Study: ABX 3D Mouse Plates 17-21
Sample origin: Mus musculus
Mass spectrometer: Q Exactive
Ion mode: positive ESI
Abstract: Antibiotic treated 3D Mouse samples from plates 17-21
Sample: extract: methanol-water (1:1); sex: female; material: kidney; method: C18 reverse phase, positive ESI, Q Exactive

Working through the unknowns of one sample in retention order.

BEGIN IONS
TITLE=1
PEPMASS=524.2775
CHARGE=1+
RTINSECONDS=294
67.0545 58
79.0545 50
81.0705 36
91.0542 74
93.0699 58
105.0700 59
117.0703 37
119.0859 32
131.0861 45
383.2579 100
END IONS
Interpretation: Precursor loses C2H8NO4P to 383.2579. Formula candidates: C27H43NO7P+, score 0.69. If right, neutral C27H42NO7P, [M+H]+. If C27H43NO7P+: assigned ions: 383.2579 C25H35O3+, 131.0861 C10H11+, 119.0859 C9H11+, 117.0703 C9H9+, 105.0700 C8H9+, 93.0699 C7H9+, 91.0542 C7H7+, 81.0705 C6H9+, 79.0545 C6H7+, 67.0545 C5H7+. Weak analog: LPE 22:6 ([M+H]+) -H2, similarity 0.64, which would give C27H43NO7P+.

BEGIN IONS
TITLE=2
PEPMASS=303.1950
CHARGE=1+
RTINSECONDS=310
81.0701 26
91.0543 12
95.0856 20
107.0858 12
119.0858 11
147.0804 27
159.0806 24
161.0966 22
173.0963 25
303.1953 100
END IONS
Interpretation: Tentative composition C19H27O3+. Estimated probability 0.61.
Fragment ions: 81.0701: C6H9+; 91.0543: C7H7+; 95.0856: C7H11+; 107.0858: C8H11+; 119.0858: C9H11+; 147.0804: C10H11O+; 159.0806: C11H11O+; 161.0966: C11H13O+; 173.0963: C12H13O+; 303.1953: precursor

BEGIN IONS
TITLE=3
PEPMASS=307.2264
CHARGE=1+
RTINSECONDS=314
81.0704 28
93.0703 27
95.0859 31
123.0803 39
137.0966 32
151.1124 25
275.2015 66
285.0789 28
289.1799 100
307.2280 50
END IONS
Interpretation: Composition C19H31O3+; not identified further. Estimated probability 1.00.
Fragment ions: 81.0704: C6H9+; 93.0703: C7H9+; 95.0859: C7H11+; 123.0803: C8H11O+; 137.0966: C9H13O+; 151.1124: C10H15O+; 275.2015: C18H27O2+; 307.2280: precursor
